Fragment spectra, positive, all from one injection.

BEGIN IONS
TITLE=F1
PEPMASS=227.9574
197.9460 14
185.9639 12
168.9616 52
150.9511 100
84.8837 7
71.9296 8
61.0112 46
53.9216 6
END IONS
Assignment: Reads as inorganic or metal-containing ion. tR 0.6 min.

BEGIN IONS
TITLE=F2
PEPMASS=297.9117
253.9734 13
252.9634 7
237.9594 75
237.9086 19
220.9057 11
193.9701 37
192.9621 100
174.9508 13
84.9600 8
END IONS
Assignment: Reads as inorganic or metal-containing ion. tR 0.7 min.

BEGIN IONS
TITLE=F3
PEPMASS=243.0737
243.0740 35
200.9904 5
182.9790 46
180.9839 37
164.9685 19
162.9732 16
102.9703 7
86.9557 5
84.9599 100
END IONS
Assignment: Composition C11H12N2NaO3+; not identified further. This ion alone may not settle the call. Much of the strong signal is not assigned to this ion. tR 0.8 min.

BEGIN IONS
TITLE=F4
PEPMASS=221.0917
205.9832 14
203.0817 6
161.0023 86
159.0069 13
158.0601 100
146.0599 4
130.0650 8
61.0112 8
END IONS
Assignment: Composition C11H13N2O3+; not identified further. tR 0.8 min.

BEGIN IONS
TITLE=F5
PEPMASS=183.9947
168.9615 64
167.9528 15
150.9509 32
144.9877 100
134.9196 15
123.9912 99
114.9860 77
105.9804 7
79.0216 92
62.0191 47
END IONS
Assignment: Reads as inorganic or metal-containing ion. tR 0.8 min.

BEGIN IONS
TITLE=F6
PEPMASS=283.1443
283.1437 100 C17H19N2O2+ precursor
176.0703 38 C10H10NO2+
162.1122 27
158.0607 6 C10H8NO+
148.0391 45 C8H6NO2+
146.0598 17 C9H8NO+
144.1021 8 C7H14NO2+
130.0651 15 C9H8N+
108.0807 24 C7H10N+
70.0656 8 C4H8N+
END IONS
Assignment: C17H19N2O2+; most likely C17H18N2O2 as [M+H]+. No structure assigned. tR 0.9 min.

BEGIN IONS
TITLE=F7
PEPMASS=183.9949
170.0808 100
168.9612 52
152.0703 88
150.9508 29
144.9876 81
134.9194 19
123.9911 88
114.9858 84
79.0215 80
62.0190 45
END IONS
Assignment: Reads as inorganic or metal-containing ion. tR 0.9 min.

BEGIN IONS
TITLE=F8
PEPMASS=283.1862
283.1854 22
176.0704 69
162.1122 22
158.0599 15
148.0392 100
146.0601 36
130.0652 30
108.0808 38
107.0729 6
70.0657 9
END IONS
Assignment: Ion formula probably C11H27N2O6+. A better scan would help confirm this. tR 0.9 min.

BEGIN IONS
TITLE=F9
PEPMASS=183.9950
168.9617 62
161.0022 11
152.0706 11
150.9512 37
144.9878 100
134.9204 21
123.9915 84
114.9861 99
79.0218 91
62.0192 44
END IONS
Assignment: Reads as inorganic or metal-containing ion. tR 0.9 min.

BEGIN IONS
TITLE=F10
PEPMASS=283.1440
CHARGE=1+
283.1436 100 C17H19N2O2+ precursor
223.0299 12
176.0701 34 C10H10NO2+
162.1123 38
148.0392 50 C8H6NO2+
146.0598 19 C9H8NO+
130.0650 13 C9H8N+
108.0809 23 C7H10N+
84.9602 13
70.0658 12 C4H8N+
END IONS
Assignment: C17H19N2O2+; most likely C17H18N2O2 as [M+H]+. No structure assigned. tR 0.9 min.

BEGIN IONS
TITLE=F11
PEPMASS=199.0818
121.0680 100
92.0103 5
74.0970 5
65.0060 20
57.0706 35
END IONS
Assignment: No formula scored well. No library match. tR 1.0 min.

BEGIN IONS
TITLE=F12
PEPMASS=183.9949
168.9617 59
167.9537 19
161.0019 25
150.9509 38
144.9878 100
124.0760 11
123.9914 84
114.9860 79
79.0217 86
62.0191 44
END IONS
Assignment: Reads as inorganic or metal-containing ion. tR 1.0 min.

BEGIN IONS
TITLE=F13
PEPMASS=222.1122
222.1120 100 C12H16NO3+ precursor
190.0862 3 C11H12NO2+ (CH4O lost)
162.0909 6 C10H12NO+ (C2H4O2 lost)
161.0017 3
154.9665 3
152.9509 9
148.0756 11 C9H10NO+ (C3H6O2 lost)
75.0445 47 C3H7O2+
62.0190 3
61.0111 4
END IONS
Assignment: Ion formula probably C12H16NO3+. tR 1.0 min.

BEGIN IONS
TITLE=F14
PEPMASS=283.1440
283.1434 100 C17H19N2O2+ precursor
265.1326 70 C17H17N2O+ (H2O lost)
230.7564 4
163.0990 15 C10H13NO+•
162.1121 32
144.1020 4 C7H14NO2+
134.0810 6
70.0656 10 C4H8N+
END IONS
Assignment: Ion formula probably C17H19N2O2+. tR 1.0 min.

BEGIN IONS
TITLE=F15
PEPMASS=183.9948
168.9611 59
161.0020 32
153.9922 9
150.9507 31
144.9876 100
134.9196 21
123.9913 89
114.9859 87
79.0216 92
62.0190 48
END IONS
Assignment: Reads as inorganic or metal-containing ion. tR 1.0 min.

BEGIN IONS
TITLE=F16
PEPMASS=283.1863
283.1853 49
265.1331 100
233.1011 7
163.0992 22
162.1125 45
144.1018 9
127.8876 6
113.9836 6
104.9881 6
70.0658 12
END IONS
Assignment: Composition C11H27N2O6+; not identified further. tR 1.0 min.

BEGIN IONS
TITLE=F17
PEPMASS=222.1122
222.1121 100 C12H16NO3+ precursor
198.9556 4
162.0919 3 C10H12NO+ (C2H4O2 lost)
154.9669 8
152.9510 12
148.0754 11 C9H10NO+ (C3H6O2 lost)
79.0215 4
75.0446 31 C3H7O2+
62.0190 6
61.0111 5
END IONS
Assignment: Ion formula probably C12H16NO3+. tR 1.1 min.

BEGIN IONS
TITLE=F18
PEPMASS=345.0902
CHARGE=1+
345.0898 68 C17H17N2O4S+ precursor
266.1045 5
249.1022 15 C16H13N2O+ (CH4O3S lost)
238.0740 10 C14H10N2O2+•
237.0655 100 C14H9N2O2+
END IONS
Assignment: Ion formula probably C17H17N2O4S+. tR 1.3 min.

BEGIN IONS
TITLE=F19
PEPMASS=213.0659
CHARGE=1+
213.0656 100 C12H9N2O2+ precursor
185.0707 92 C11H9N2O+ (CO lost)
167.0600 11 C11H7N2+ (CH2O2 lost)
END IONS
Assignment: C12H9N2O2+; most likely C12H8N2O2 as [M+H]+. No structure assigned. tR 1.3 min.
Possible structures for C12H8N2O2 [M+H]+ (probability): 9H-pyrido[3,4-b]indole-3-carboxylic acid, O=C(O)c1cc2c(cn1)[nH]c1ccccc12 (26%); 9H-beta-carboline-3-carboxylic acid, O=C(O)c1cc2c3ccccc3nc-2c[nH]1 (5%); something else (69%)

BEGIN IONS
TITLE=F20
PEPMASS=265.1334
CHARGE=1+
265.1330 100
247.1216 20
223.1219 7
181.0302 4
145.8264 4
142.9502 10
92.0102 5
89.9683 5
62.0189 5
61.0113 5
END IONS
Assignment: Ion formula probably C17H17N2O+. tR 1.3 min.

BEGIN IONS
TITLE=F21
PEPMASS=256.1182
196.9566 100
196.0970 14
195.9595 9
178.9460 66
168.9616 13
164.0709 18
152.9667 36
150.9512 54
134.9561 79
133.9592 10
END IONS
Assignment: Losses from the precursor: C2H4O2 to 196.0970. No formula scored well. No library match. tR 1.3 min.

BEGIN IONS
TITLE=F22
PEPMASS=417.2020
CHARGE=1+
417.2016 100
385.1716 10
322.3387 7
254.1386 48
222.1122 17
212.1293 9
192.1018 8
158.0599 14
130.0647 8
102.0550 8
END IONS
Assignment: Fragments with one fitting formula: 130.0647 C9H8N+, 102.0550 C4H8NO2+. Candidate ion formulas, none certain: C22H29N2O6+ 0.17. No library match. tR 1.5 min.

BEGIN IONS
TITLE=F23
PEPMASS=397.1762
397.1757 100 C22H25N2O5+ precursor
222.1122 30 C12H16NO3+
189.0782 8 C11H11NO2+•
176.0702 11 C10H10NO2+
158.0595 5 C10H8NO+
148.0390 22 C8H6NO2+
146.0599 10 C9H8NO+
144.0806 6 C10H10N+
132.0804 4 C9H10N+
130.0650 9 C9H8N+
END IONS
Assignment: C22H25N2O5+; most likely C22H24N2O5 as [M+H]+. No structure assigned. tR 1.5 min.

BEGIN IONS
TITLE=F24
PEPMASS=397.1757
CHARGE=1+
397.1767 100 C22H25N2O5+ precursor
379.1263 4
222.1122 28 C12H16NO3+
189.0783 8 C11H11NO2+•
176.0703 9 C10H10NO2+
148.0391 27 C8H6NO2+
146.0597 10 C9H8NO+
132.0807 4 C9H10N+
130.0648 11 C9H8N+
75.0446 5 C3H7O2+
END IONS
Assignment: C22H25N2O5+; most likely C22H24N2O5 as [M+H]+. No structure assigned. tR 1.5 min.

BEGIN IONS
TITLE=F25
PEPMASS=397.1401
397.1377 34 C21H21N2O6+ precursor
379.1280 29 C21H19N2O5+ (H2O lost)
251.0810 24 C15H11N2O2+
222.1121 100 C12H16NO3+
189.0782 24 C11H11NO2+•
176.0703 29 C10H10NO2+
148.0390 80 C8H6NO2+
146.0598 33 C9H8NO+
132.0806 16 C9H10N+
130.0650 32 C9H8N+
END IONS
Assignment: C21H21N2O6+; most likely C21H20N2O6 as [M+H]+. No structure assigned. tR 1.5 min.

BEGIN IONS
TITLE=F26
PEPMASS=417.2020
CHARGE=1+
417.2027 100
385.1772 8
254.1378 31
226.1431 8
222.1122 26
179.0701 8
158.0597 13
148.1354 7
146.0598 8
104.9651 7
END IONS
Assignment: Candidate ion formulas, none certain: C22H29N2O6+ 0.53. Top candidate: [M+H]+ of C22H28N2O6. Assuming C22H29N2O6+: fragment formulas: 385.1772 C21H25N2O5+, 254.1378 C13H20NO4+, 226.1431 C12H20NO3+, 222.1122 C12H16NO3+, 179.0701 C10H11O3+, 158.0597 C10H8NO+, 146.0598 C9H8NO+. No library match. tR 1.5 min.

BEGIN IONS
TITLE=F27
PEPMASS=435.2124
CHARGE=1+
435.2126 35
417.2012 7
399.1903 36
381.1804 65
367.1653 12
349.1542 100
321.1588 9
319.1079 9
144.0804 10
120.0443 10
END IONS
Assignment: Losses from the precursor: 2 H2O to 399.1903, 3 H2O to 381.1804. Candidate ion formulas, none certain: C22H31N2O7+ 0.76. Top candidate: [M+H]+ of C22H30N2O7. Assuming C22H31N2O7+: fragments: 417.2012 C22H29N2O6+, 399.1903 C22H27N2O5+, 381.1804 C22H25N2O4+, 367.1653 C21H23N2O4+, 349.1542 C21H21N2O3+, 321.1588 C20H21N2O2+, 319.1079 C19H15N2O3+, 144.0804 C10H10N+, 120.0443 C7H6NO+. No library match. tR 1.5 min.

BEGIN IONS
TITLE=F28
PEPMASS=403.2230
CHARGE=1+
403.2226 100 C22H31N2O5+ precursor
385.2130 32 C22H29N2O4+ (H2O lost)
343.1284 9
269.1654 9 C17H21N2O+
268.1539 28 C14H22NO4+
192.0652 9 C10H10NO3+
160.0757 18 C10H10NO+
129.0543 7 C6H9O3+
98.0602 15 C5H8NO+
70.0656 8 C4H8N+
END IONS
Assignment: C22H31N2O5+; most likely C22H30N2O5 as [M+H]+. No structure assigned. tR 1.6 min.

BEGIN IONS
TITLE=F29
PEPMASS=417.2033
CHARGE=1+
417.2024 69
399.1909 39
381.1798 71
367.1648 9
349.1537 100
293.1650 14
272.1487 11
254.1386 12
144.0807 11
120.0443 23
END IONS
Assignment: Fragments with one fitting formula: 144.0807 C10H10N+. Candidate ion formulas, none certain: C22H29N2O6+ 0.48. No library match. tR 1.6 min.

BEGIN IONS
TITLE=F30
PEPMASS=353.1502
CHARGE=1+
353.1498 100 C20H21N2O4+ precursor
293.1286 12 C18H17N2O2+ (C2H4O2 lost)
236.1324 7
235.0876 6 C15H11N2O+
214.9714 7
207.0916 51 C14H11N2+
50.9211 5
END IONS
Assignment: C20H21N2O4+; most likely C20H20N2O4 as [M+H]+. No structure assigned. A better scan would help confirm this. tR 1.6 min.

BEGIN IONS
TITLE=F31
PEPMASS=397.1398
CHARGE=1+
397.1375 100 C21H21N2O6+ precursor
379.1656 23
379.1269 28 C21H19N2O5+ (H2O lost)
305.1283 12 C19H17N2O2+ (C2H4O4 lost)
291.1116 23 C18H15N2O2+
281.1277 10 C17H17N2O2+
279.1117 9 C17H15N2O2+
277.1308 12
251.1168 9 C16H15N2O+
251.0807 26 C15H11N2O2+
END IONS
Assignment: C21H21N2O6+; most likely C21H20N2O6 as [M+H]+. No structure assigned. tR 1.6 min.

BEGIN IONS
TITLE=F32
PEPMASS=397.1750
397.1768 100 C22H25N2O5+ precursor
379.1657 47 C22H23N2O4+ (H2O lost)
379.1266 49
305.1266 21 C16H19NO5+•
291.1119 45 C18H15N2O2+
281.1271 21 C17H17N2O2+
279.1116 20 C17H15N2O2+
277.1302 35 C15H19NO4+•
276.1226 23 C15H18NO4+
251.0807 52 C15H11N2O2+
END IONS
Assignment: Ion formula probably C22H25N2O5+. tR 1.6 min.

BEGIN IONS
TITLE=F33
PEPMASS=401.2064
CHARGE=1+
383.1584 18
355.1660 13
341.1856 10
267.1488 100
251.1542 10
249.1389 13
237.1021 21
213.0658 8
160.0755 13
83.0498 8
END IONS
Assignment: Candidate ion formulas, none certain: C22H29N2O5+ 0.63; C18H35NaO6P+ 0.19. Top candidate: [M+H]+ of C22H28N2O5. Assuming C22H29N2O5+: fragment formulas: 355.1660 C20H23N2O4+, 341.1856 C20H25N2O3+, 267.1488 C17H19N2O+, 251.1542 C17H19N2+, 249.1389 C17H17N2+, 237.1021 C15H13N2O+, 213.0658 C12H9N2O2+, 160.0755 C10H10NO+, 83.0498 C5H7O+. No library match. tR 1.6 min.

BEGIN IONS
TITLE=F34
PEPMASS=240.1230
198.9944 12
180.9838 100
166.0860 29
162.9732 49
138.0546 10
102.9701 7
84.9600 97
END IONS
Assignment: Reads as inorganic or metal-containing ion. tR 1.6 min.

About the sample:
MS platform: LTQ Orbitrap
Material: pure plant-isolated natural compound
Run type: standard
Method: positive mode, LTQ Orbitrap
Data set: MSMS-Chooser-[PF017811-01]
